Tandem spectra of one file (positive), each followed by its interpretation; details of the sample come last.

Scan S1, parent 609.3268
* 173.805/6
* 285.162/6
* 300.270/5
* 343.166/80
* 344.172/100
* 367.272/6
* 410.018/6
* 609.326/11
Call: Best ion formula, uncertain: C33H45N4O7+. Likely class: Tetrapyrroles and derivatives. Elutes at 3.4 min.
Fragment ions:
- 609.326 = C33H45N4O7+ (precursor)
- 344.172 = C19H24N2O4+•

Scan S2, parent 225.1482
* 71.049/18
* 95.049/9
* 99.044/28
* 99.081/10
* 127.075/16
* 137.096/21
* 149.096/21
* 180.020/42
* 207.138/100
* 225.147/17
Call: Likely formula C13H20O3 ([M+H]+, ion C13H21O3+). Elutes at 3.2 min.
Fragment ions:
- 225.147 = C13H21O3+ (precursor)
- 207.138 = C13H19O2+
- 149.096 = C10H13O+
- 137.096 = C9H13O+
- 127.075 = C7H11O2+
- 99.081 = C6H11O+
- 99.044 = C5H7O2+
- 95.049 = C6H7O+
- 71.049 = C4H7O+

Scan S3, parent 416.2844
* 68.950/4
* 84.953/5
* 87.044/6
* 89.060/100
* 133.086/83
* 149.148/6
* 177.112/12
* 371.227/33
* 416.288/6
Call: Likely formula C18H38O9 ([M+NH4]+, ion C18H42NO9+). Likely class: Organooxygen compounds. Elutes at 2.3 min.
Possible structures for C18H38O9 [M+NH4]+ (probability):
- 3,6,9,12,15,18,21,24-octaoxahexacosan-1-ol, CCOCCOCCOCCOCCOCCOCCOCCOCCO (41%)
- something else (59%)
Fragment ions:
- 416.288 = C18H42NO9+ (precursor)
- 371.227 = C16H35O9+
- 177.112 = C8H17O4+
- 133.086 = C6H13O3+
- 89.060 = C4H9O2+
- 87.044 = C4H7O2+

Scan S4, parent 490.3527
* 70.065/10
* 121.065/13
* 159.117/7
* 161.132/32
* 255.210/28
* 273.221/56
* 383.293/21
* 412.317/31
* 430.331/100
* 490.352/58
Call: Likely formula C29H47NO5 ([M+H]+, ion C29H48NO5+). Likely class: Steroids and steroid derivatives. Elutes at 4.3 min.
Possible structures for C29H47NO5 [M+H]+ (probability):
- CC(=O)OC1CC(CO)CNC12OC1CC3C4CCC5CC(O)CCC5(C)C4CCC3(C)C1C2C (in silico) (15%)
- CC(=O)OC1CCC2(C)C(CCC3C2CCC2(C)C3CC3OC4(NCC(CO)CC4O)C(C)C32)C1 (in silico) (3%)
- something else (82%)
Fragment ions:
- 490.352 = C29H48NO5+ (precursor)
- 430.331 = C27H44NO3+
- 383.293 = C26H39O2+
- 273.221 = C19H29O+
- 255.210 = C19H27+
- 161.132 = C12H17+
- 159.117 = C12H15+
- 121.065 = C8H9O+
- 70.065 = C4H8N+

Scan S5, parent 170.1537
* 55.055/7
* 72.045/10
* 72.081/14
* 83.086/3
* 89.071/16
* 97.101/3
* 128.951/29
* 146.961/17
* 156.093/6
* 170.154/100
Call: Best ion formula, uncertain: C10H20NO+. Elutes at 4.2 min.

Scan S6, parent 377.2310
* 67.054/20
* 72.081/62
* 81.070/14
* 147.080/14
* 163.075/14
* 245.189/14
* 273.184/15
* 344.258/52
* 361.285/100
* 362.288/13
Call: Best ion formula, uncertain: C22H33O5+. A better scan would help confirm this. Some main peaks are unassigned, so the spectrum may be mixed. Elutes at 4.6 min.

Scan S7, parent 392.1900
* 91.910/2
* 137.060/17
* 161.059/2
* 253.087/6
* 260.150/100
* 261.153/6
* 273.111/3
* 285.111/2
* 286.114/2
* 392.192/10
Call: Likely magnesium adduct ion: MgC16H33N2O5Cl+. Elutes at 3.0 min.

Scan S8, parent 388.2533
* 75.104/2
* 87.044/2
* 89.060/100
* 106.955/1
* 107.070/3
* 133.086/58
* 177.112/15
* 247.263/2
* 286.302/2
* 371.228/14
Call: Likely Octaethylene glycol, OCCOCCOCCOCCOCCOCCOCCOCCO (C16H34O9, [M+NH4]+). Likely class: Organooxygen compounds. Elutes at 2.2 min.
Possible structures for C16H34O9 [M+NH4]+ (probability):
- Octaethylene glycol, OCCOCCOCCOCCOCCOCCOCCOCCO (90%)
- something else (10%)
Fragment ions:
- 371.228 = C16H35O9+
- 177.112 = C8H17O4+ (*CCOCCOCCOCCO)
- 133.086 = C6H13O3+ (*CCOCCOCCO)
- 89.060 = C4H9O2+ (*CCOCCO)

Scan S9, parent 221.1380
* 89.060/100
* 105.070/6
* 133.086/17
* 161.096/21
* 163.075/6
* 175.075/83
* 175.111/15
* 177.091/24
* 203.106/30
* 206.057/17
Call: Likely formula C10H20O5 ([M+H]+, ion C10H21O5+). Elutes at 2.3 min.

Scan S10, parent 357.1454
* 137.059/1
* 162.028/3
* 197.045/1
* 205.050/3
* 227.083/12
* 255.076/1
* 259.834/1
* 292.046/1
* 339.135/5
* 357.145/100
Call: Best ion formula, uncertain: C14H26N2NaO5S+. Another ion of the same compound would help confirm this. Elutes at 2.9 min.
Fragment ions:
- 357.145 = C14H26N2NaO5S+ (precursor)
- 339.135 = C14H24N2NaO4S+
- 255.076 = C9H16N2NaO3S+
- 227.083 = C8H16N2NaO2S+
- 205.050 = C6H14NaO4S+
- 137.059 = C8H9O2+

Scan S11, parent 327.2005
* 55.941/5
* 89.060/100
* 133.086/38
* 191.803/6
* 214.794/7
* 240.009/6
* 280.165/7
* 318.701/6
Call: Tentatively heptaethylene glycol, OCCOCCOCCOCCOCCOCCOCCO (C14H30O8, [M+H]+). Elutes at 1.9 min.
Possible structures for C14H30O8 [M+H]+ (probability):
- heptaethylene glycol, OCCOCCOCCOCCOCCOCCOCCO (64%)
- something else (36%)
Fragment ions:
- 133.086 = C6H13O3+
- 89.060 = C4H9O2+

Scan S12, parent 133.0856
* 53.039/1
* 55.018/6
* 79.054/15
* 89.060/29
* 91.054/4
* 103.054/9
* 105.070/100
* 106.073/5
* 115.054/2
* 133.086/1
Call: Ion formula C6H13O3+; adduct and structure open. Possibly formed in the source. Elutes at 2.3 min.

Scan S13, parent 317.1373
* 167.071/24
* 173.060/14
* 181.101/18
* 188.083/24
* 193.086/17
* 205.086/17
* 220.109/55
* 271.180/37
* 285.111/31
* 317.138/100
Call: Likely formula C18H20O5 ([M+H]+, ion C18H21O5+). Elutes at 2.8 min.
Fragment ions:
- 317.138 = C18H21O5+ (precursor)
- 285.111 = C17H17O4+
- 220.109 = C13H16O3+•
- 205.086 = C12H13O3+
- 193.086 = C11H13O3+
- 188.083 = C12H12O2+•
- 181.101 = C14H13+
- 173.060 = C11H9O2+
- 167.071 = C9H11O3+

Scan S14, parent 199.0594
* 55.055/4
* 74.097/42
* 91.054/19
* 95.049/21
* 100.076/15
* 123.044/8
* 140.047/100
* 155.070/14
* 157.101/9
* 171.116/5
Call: Likely Syringic acid, COc1cc(C(=O)O)cc(OC)c1O or a close isomer (C9H10O5, [M+H]+). Likely class: Benzene and substituted derivatives. Elutes at 4.3 min.
Possible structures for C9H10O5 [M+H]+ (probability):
- Syringic acid, COc1cc(C(=O)O)cc(OC)c1O (38%)
- 3-Hydroxy-4,5-dimethoxybenzoic acid, COc1cc(C(=O)O)cc(O)c1OC (5%)
- something else (57%)
Fragment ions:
- 155.070 = C8H11O3+
- 140.047 = C7H8O3+•
- 123.044 = C7H7O2+
- 95.049 = C6H7O+
- 91.054 = C7H7+
- 55.055 = C4H7+

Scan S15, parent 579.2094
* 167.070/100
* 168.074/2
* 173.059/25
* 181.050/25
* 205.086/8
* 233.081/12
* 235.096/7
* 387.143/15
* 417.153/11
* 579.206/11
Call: By mass alone: 167.070 C9H11O3+. Formula candidates: C32H32N2NaO7+ (score 0.30, explains 88%). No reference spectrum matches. Elutes at 2.8 min.

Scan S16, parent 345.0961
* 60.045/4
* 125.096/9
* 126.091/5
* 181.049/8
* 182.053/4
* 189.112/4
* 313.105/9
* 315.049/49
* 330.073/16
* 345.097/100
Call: Likely formula C18H16O7 ([M+H]+, ion C18H17O7+). Likely class: Flavonoids. Elutes at 3.6 min.
Possible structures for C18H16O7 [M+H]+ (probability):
- Cirsilineol, COc1cc(-c2cc(=O)c3c(O)c(OC)c(OC)cc3o2)ccc1O (13%)
- Xanthomicrol, COc1c(OC)c(O)c2c(=O)cc(-c3ccc(O)cc3)oc2c1OC (5%)
- Eupatorin, COc1ccc(-c2cc(=O)c3c(O)c(OC)c(OC)cc3o2)cc1O (4%)
- Ayanin, COc1cc(O)c2c(=O)c(OC)c(-c3ccc(OC)c(O)c3)oc2c1 (4%)
- something else (74%)
Fragment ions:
- 345.097 = C18H17O7+ (precursor)
- 330.073 = C17H14O7+•
- 315.049 = C16H11O7+
- 181.049 = C9H9O4+

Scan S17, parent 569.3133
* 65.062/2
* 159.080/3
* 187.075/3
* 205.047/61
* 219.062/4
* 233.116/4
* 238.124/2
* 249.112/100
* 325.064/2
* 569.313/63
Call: Likely dodecaethylene glycol, OCCOCCOCCOCCOCCOCCOCCOCCOCCOCCOCCOCCO (C24H50O13, [M+Na]+). Likely class: Organooxygen compounds. Another ion of the same compound would help confirm this. Elutes at 3.0 min.
Fragment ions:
- 569.313 = C24H50NaO13+ (precursor)
- 249.112 = C14H17O4+

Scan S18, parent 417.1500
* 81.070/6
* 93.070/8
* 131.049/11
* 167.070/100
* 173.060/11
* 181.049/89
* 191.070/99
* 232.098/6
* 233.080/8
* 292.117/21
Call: Formula candidates: C17H25N2O10+ (score 0.57, explains 80%). Top candidate: [M+H]+ of C17H24N2O10. Under C17H25N2O10+: peaks explained: 292.117 C15H18NO5+, 191.070 C11H11O3+, 181.049 C9H9O4+, 173.060 C11H9O2+, 167.070 C9H11O3+, 131.049 C9H7O+, 93.070 C7H9+, 81.070 C6H9+. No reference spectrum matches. Elutes at 4.0 min.

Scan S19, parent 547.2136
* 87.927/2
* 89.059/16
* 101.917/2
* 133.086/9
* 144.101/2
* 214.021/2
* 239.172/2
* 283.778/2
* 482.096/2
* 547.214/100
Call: By mass alone: 144.101 C7H14NO2+, 133.086 C6H13O3+, 89.059 C4H9O2+. Formula: undetermined. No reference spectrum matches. Elutes at 3.1 min.

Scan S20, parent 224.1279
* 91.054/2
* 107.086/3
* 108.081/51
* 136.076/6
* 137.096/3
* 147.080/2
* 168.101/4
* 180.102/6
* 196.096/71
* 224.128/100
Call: Best ion formula, uncertain: C12H18NO3+. Elutes at 3.7 min.
Fragment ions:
- 224.128 = C12H18NO3+ (precursor)
- 196.096 = C10H14NO3+
- 180.102 = C10H14NO2+
- 168.101 = C9H14NO2+
- 137.096 = C9H13O+
- 136.076 = C8H10NO+
- 108.081 = C7H10N+
- 107.086 = C8H11+

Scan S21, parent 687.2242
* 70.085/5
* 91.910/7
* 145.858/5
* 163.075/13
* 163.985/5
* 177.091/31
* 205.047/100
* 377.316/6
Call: Formula candidates: C32H45BrN2NaO8+ (score 0.09, explains 77%). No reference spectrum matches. Elutes at 3.0 min.

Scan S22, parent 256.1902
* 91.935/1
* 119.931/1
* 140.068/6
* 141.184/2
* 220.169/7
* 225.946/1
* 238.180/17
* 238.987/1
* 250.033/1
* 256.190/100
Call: Best ion formula, uncertain: C14H26NO3+. Elutes at 2.1 min.
Fragment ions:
- 256.190 = C14H26NO3+ (precursor)
- 238.180 = C14H24NO2+
- 220.169 = C14H22NO+

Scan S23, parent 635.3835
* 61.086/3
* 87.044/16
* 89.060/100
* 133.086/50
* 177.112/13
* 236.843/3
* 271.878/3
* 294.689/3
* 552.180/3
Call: Likely HO-PEG14-OH, OCCOCCOCCOCCOCCOCCOCCOCCOCCOCCOCCOCCOCCOCCO or a close isomer (C28H58O15, [M+H]+). Elutes at 3.1 min.
Possible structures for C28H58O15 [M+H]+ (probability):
- HO-PEG14-OH, OCCOCCOCCOCCOCCOCCOCCOCCOCCOCCOCCOCCOCCOCCO (41%)
- something else (59%)
Fragment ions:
- 177.112 = C8H17O4+
- 133.086 = C6H13O3+
- 89.060 = C4H9O2+
- 87.044 = C4H7O2+

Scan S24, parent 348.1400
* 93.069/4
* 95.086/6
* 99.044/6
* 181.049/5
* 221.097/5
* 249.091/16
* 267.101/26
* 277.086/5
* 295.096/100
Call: By mass alone: 99.044 C5H7O2+, 95.086 C7H11+. Formula: undetermined. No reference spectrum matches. Elutes at 3.4 min.

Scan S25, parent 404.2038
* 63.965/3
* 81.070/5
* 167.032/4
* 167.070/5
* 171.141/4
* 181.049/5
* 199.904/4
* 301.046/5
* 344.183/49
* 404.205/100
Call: Best ion formula, uncertain: C20H31NNaO6+. Elutes at 3.6 min.
Fragment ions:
- 404.205 = C20H31NNaO6+ (precursor)
- 344.183 = C18H27NNaO4+
- 181.049 = C9H9O4+
- 167.070 = C9H11O3+
- 167.032 = C6H8NaO4+
- 81.070 = C6H9+

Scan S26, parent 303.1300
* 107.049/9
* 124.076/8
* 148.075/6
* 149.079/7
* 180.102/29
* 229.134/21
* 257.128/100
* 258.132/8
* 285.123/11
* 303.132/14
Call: By mass alone: 124.076 C7H10NO+, 107.049 C7H7O+. Formula: undetermined. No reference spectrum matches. Elutes at 3.8 min.

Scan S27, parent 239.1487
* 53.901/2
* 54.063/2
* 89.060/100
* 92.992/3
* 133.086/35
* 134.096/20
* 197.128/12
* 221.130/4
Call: Likely pentaethylene glycol, OCCOCCOCCOCCOCCO (C10H22O6, [M+H]+). Elutes at 2.2 min.
Possible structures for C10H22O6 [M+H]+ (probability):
- pentaethylene glycol, OCCOCCOCCOCCOCCO (85%)
- something else (15%)
Fragment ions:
- 133.086 = C6H13O3+ (*CCOCCOCCO)
- 89.060 = C4H9O2+ (*CCOCCO)

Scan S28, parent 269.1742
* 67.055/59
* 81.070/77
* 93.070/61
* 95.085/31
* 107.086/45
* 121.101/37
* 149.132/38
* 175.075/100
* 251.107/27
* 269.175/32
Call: Ion formula C15H25O4+; adduct and structure open. Elutes at 4.1 min.
Fragment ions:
- 269.175 = C15H25O4+ (precursor)
- 149.132 = C11H17+
- 121.101 = C9H13+
- 107.086 = C8H11+
- 95.085 = C7H11+
- 93.070 = C7H9+
- 81.070 = C6H9+
- 67.055 = C5H7+

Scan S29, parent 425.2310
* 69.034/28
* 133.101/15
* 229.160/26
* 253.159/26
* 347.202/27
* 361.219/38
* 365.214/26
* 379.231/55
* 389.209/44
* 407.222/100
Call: Likely formula C26H32O5 ([M+H]+, ion C26H33O5+). Elutes at 4.0 min.

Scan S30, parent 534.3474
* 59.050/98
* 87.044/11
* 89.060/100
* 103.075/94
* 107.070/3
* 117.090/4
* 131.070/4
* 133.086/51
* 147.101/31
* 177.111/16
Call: Likely COCCOCCOCCOCCOCCOCCOCCOCCOCCOCCOCCO (C23H48O12, [M+NH4]+). Likely class: Organooxygen compounds. Elutes at 3.1 min.
Possible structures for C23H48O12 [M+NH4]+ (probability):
- COCCOCCOCCOCCOCCOCCOCCOCCOCCOCCOCCO (72%)
- something else (28%)
Fragment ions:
- 177.111 = C8H17O4+
- 147.101 = C7H15O3+ (*CCOCCOCCOC)
- 133.086 = C6H13O3+
- 103.075 = C5H11O2+ (*CCOCCOC)
- 89.060 = C4H9O2+
- 87.044 = C4H7O2+
- 59.050 = C3H7O+

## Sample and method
Organism or sample type: Homo sapiens
Acquired on: Q Exactive
Study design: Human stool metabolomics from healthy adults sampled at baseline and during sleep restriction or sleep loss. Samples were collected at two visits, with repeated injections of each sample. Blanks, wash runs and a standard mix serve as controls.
Sample metadata: material: stool; treatment: sleep restriction/sleep loss; time: visit 2; method: C18 reverse phase, positive mode, Q Exactive; extract: ethanol-water (9:1)
Study: ONR Primary - Stool
